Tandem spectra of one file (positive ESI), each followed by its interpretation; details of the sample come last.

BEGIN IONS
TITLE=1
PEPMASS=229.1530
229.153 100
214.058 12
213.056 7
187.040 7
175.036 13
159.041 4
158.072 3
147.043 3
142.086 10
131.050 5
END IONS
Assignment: Ion formula probably C11H21N2O3+. A better scan would help confirm this. Elutes at 0.6 min.

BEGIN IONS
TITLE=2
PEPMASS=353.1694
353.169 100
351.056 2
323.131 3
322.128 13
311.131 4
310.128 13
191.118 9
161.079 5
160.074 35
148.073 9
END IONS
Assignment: Tentatively CNCCc1c[nH]c2ccc(OC3OC(CO)C(O)C(O)C3O)cc12 or a related isomer (C17H24N2O6, [M+H]+). Class: Organooxygen compounds. Elutes at 0.6 min.
Chance of each structure for C17H24N2O6 [M+H]+: CNCCc1c[nH]c2ccc(OC3OC(CO)C(O)C(O)C3O)cc12 (0.62); CNCCc1c[nH]c2cc(OC3OC(CO)C(O)C(O)C3O)ccc12 (in silico) (0.03); other (0.35)
Peak formulas, by exact mass: 353.169: precursor; 322.128: C16H20NO6+ (CH5N lost); 310.128: C15H20NO6+ (C2H5N lost); 191.118: C11H15N2O+; 160.074: C10H10NO+

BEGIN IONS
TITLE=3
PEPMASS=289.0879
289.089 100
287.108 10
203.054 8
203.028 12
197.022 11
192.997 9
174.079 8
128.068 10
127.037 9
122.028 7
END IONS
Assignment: Ion formula probably C10H18NaO8+. A better scan would help confirm this. Elutes at 0.6 min.

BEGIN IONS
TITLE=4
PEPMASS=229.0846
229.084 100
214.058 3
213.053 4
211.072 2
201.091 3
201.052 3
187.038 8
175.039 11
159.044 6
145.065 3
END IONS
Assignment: Precursor loses CO to 201.091, C2H4 to 201.052, C3H6 to 187.038. Elutes at 0.6 min.

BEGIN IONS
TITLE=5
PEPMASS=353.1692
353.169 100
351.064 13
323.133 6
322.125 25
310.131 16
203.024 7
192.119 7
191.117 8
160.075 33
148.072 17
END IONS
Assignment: Tentatively CNCCc1c[nH]c2ccc(OC3OC(CO)C(O)C(O)C3O)cc12 or a related isomer (C17H24N2O6, [M+H]+). A better scan would help confirm this. Elutes at 0.6 min.
Chance of each structure for C17H24N2O6 [M+H]+: CNCCc1c[nH]c2ccc(OC3OC(CO)C(O)C(O)C3O)cc12 (0.58); CNCCc1c[nH]c2cc(OC3OC(CO)C(O)C(O)C3O)ccc12 (in silico) (0.03); other (0.39)
Peak formulas, by exact mass: 353.169: precursor; 322.125: C16H20NO6+ (CH5N lost); 191.117: C11H15N2O+; 160.075: C10H10NO+

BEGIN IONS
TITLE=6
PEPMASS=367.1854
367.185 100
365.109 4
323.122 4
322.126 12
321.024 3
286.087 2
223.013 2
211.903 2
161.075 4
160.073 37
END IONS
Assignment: C18H27N2O6+; most likely C18H26N2O6 as [M+H]+. No structure assigned. A better scan would help confirm this. Elutes at 0.6 min.
Chance of each structure for C18H26N2O6 [M+H]+: CN(C)CCc1c[nH]c2ccc(OC3OC(CO)C(O)C(O)C3O)cc12 (0.48); CN(C)CCc1c[nH]c2cc(OC3OC(CO)C(O)C(O)C3O)ccc12 (0.17); other (0.35)
Peak formulas, by exact mass: 367.185: precursor; 323.122: C15H19N2O6+ (C3H8 lost); 322.126: C16H20NO6+ (C2H7N lost); 160.073: C10H10NO+

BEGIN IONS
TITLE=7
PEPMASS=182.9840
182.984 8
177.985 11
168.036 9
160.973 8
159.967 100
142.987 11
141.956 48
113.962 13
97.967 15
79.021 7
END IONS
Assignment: Reads as inorganic or metal-containing ion. Elutes at 0.7 min.

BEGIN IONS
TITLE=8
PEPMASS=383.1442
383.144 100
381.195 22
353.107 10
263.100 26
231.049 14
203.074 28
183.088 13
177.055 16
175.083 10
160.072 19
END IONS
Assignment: Ion formula C17H23N2O8+; adduct and structure open. A better scan would help confirm this. Elutes at 0.7 min.

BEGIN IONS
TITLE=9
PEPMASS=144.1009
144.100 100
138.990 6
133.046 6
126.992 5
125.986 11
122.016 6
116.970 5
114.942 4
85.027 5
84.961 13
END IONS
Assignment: Ion formula probably C7H14NO2+. Elutes at 0.7 min.

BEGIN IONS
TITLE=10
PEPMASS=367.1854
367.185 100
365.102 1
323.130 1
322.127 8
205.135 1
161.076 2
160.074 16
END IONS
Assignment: Tentatively CN(C)CCc1c[nH]c2ccc(OC3OC(CO)C(O)C(O)C3O)cc12 or a related isomer (C18H26N2O6, [M+H]+). Elutes at 0.7 min.
Chance of each structure for C18H26N2O6 [M+H]+: CN(C)CCc1c[nH]c2ccc(OC3OC(CO)C(O)C(O)C3O)cc12 (0.54); CN(C)CCc1c[nH]c2cc(OC3OC(CO)C(O)C(O)C3O)ccc12 (0.18); other (0.28)
Peak formulas, by exact mass: 367.185: precursor; 322.127: C16H20NO6+ (C2H7N lost); 160.074: C10H10NO+

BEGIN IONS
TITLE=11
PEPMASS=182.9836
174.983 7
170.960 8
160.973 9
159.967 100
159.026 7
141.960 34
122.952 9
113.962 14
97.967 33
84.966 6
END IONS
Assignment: Reads as inorganic or metal-containing ion. Elutes at 0.7 min.

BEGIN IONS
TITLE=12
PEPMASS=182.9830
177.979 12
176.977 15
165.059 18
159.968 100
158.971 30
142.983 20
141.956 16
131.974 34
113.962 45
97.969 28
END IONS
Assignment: Reads as inorganic or metal-containing ion. Elutes at 0.7 min.

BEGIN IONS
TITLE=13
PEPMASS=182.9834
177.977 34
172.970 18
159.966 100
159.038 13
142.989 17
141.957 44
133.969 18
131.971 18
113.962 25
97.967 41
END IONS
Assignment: Reads as inorganic or metal-containing ion. Elutes at 0.7 min.

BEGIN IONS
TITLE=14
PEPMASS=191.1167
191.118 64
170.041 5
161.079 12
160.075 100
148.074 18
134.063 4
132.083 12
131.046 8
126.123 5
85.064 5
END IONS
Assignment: C11H15N2O+; most likely C11H14N2O as [M+H]+. No structure assigned. A better scan would help confirm this. Elutes at 0.8 min.
Chance of each structure for C11H14N2O [M+H]+: N-Methylserotonin, CNCCc1c[nH]c2ccc(O)cc12 (0.22); Norpsilocin, CNCCc1c[nH]c2cccc(O)c12 (0.06); alline, CN1CCC2(O)c3ccccc3NC12 (0.04); other (0.68)
Peak formulas, by exact mass: 191.118: precursor; 160.075: C10H10NO+ (CH5N lost); 148.074: C9H10NO+ (C2H5N lost); 85.064: C5H9O+

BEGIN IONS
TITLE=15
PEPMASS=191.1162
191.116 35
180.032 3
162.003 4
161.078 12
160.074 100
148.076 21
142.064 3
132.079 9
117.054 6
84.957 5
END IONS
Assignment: C11H15N2O+; most likely C11H14N2O as [M+H]+. No structure assigned. A better scan would help confirm this. Elutes at 0.8 min.
Chance of each structure for C11H14N2O [M+H]+: N-Methylserotonin, CNCCc1c[nH]c2ccc(O)cc12 (0.22); Norpsilocin, CNCCc1c[nH]c2cccc(O)c12 (0.06); alline, CN1CCC2(O)c3ccccc3NC12 (0.04); other (0.68)
Peak formulas, by exact mass: 191.116: precursor; 160.074: C10H10NO+ (CH5N lost); 132.079: C9H10N+ (C2H5NO lost)

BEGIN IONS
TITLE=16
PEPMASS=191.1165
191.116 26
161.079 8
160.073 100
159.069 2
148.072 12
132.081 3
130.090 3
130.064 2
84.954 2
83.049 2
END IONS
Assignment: C11H15N2O+; most likely C11H14N2O as [M+H]+. No structure assigned. Class: Indoles and derivatives. A better scan would help confirm this. Elutes at 0.8 min.
Chance of each structure for C11H14N2O [M+H]+: N-Methylserotonin, CNCCc1c[nH]c2ccc(O)cc12 (0.22); Norpsilocin, CNCCc1c[nH]c2cccc(O)c12 (0.06); alline, CN1CCC2(O)c3ccccc3NC12 (0.04); other (0.68)
Peak formulas, by exact mass: 191.116: precursor; 160.073: C10H10NO+ (CH5N lost)

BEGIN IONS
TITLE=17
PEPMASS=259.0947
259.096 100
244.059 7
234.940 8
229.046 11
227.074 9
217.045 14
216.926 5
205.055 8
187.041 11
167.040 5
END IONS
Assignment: Ion formula probably C15H15O4+. Elutes at 0.8 min.

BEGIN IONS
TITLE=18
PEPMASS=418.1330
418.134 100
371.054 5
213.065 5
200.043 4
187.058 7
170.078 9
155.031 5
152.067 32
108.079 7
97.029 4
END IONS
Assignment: Ion formula C17H24NO11+; adduct and structure open. A better scan would help confirm this. Elutes at 0.9 min.

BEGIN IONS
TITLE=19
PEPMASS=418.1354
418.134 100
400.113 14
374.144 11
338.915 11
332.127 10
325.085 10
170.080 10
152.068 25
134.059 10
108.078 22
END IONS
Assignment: Ion formula probably C17H24NO11+. A better scan would help confirm this. Elutes at 0.9 min.

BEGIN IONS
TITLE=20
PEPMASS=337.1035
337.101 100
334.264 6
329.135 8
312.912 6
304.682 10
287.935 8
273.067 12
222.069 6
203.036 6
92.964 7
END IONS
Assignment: Ion formula probably C18H18NaO5+. A better scan would help confirm this. Elutes at 1.0 min.

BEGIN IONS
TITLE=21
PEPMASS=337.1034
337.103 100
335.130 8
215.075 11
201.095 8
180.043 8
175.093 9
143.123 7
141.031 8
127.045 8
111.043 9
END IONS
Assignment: Ion formula probably C18H18NaO5+. A better scan would help confirm this. Elutes at 1.0 min.

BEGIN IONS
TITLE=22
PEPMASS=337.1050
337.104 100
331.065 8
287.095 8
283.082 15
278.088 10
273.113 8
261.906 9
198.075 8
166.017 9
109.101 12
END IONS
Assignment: Ion formula probably C18H18NaO5+. A better scan would help confirm this. Elutes at 1.0 min.

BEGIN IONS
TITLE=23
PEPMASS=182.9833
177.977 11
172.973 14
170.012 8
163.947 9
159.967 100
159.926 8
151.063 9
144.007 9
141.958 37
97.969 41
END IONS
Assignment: Reads as inorganic or metal-containing ion. Elutes at 1.1 min.

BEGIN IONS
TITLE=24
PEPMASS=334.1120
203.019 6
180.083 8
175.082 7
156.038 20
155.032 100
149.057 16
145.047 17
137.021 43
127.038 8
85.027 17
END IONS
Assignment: Ion formula probably C13H20NO9+. A better scan would help confirm this. Elutes at 1.1 min.
Peak formulas, by exact mass: 155.032: C7H7O4+; 145.047: C6H9O4+; 137.021: C7H5O3+; 127.038: C6H7O3+; 85.027: C4H5O2+

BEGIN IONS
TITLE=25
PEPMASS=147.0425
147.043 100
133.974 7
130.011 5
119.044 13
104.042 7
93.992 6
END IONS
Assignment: Ion formula probably C9H7O2+. Possibly formed in the source. Elutes at 1.1 min.

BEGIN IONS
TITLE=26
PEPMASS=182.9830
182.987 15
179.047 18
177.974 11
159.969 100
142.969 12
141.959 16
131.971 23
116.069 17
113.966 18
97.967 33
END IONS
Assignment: Reads as inorganic or metal-containing ion. Elutes at 1.1 min.

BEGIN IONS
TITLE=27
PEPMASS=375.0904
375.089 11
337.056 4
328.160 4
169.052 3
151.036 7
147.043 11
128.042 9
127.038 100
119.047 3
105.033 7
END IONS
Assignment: C15H19O11+; most likely C15H18O11 as [M+H]+. No structure assigned. A better scan would help confirm this. Elutes at 1.1 min.
Peak formulas, by exact mass: 375.089: precursor; 147.043: C9H7O2+; 127.038: C6H7O3+; 105.033: C7H5O+

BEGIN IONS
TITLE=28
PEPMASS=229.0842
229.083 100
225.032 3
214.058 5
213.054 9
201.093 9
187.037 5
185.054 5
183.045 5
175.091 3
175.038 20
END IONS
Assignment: Ion formula C14H13O3+; adduct and structure open. Elutes at 1.1 min.

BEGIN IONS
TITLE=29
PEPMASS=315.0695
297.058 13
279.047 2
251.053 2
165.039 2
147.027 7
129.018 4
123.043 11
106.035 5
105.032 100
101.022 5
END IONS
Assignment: [M+H]+ of C13H14O9; best candidate, uncertain: 2-benzoyloxy-3,4,5-trihydroxyhexanedioic acid, O=C(OC(C(=O)O)C(O)C(O)C(O)C(=O)O)c1ccccc1. Elutes at 1.2 min.
Chance of each structure for C13H14O9 [M+H]+: 2-benzoyloxy-3,4,5-trihydroxyhexanedioic acid, O=C(OC(C(=O)O)C(O)C(O)C(O)C(=O)O)c1ccccc1 (0.65); other (0.35)
Peak formulas, by exact mass: 297.058: C13H13O8+ (H2O lost); 147.027: C5H7O5+; 123.043: C7H7O2+; 105.032: C7H5O+; 101.022: C4H5O3+

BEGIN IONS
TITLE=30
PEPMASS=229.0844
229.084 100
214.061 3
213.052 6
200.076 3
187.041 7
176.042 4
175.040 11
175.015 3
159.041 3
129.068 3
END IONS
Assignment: Ion formula C14H13O3+; adduct and structure open. Elutes at 1.2 min.

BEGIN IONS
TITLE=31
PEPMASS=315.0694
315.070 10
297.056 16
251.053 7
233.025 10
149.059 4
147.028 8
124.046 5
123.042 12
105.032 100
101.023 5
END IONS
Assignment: [M+H]+ of C13H14O9; best candidate, uncertain: 2-benzoyloxy-3,4,5-trihydroxyhexanedioic acid, O=C(OC(C(=O)O)C(O)C(O)C(O)C(=O)O)c1ccccc1. Elutes at 1.2 min.
Chance of each structure for C13H14O9 [M+H]+: 2-benzoyloxy-3,4,5-trihydroxyhexanedioic acid, O=C(OC(C(=O)O)C(O)C(O)C(O)C(=O)O)c1ccccc1 (0.62); other (0.38)
Peak formulas, by exact mass: 315.070: precursor; 297.056: C13H13O8+ (H2O lost); 251.053: C12H11O6+ (CH2O2 + H2O lost); 149.059: C9H9O2+; 147.028: C5H7O5+; 123.042: C7H7O2+; 105.032: C7H5O+; 101.023: C4H5O3+

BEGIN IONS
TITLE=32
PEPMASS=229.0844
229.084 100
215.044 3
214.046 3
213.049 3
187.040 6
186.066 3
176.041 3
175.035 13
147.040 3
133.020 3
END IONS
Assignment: Ion formula probably C14H13O3+. Elutes at 1.2 min.

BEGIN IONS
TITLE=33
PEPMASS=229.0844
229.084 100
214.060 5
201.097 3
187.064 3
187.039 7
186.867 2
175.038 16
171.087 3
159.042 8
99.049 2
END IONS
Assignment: Ion formula C14H13O3+; adduct and structure open. Elutes at 1.2 min.

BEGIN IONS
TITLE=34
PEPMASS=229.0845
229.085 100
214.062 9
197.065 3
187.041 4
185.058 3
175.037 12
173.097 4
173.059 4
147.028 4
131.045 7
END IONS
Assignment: Ion formula C14H13O3+; adduct and structure open. Elutes at 1.3 min.

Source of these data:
Source: Citrus sinensis
Acquired on: maXis 4G
Preparation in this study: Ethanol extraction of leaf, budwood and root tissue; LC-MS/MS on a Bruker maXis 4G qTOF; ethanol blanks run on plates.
Extract: ethanol
Health: Survivor
Disease rating: 2.5
Setting: orchard grove
Strain: Parson Brown scion
Material: Budwood
Genotype: rootstock Sour Orange
Study: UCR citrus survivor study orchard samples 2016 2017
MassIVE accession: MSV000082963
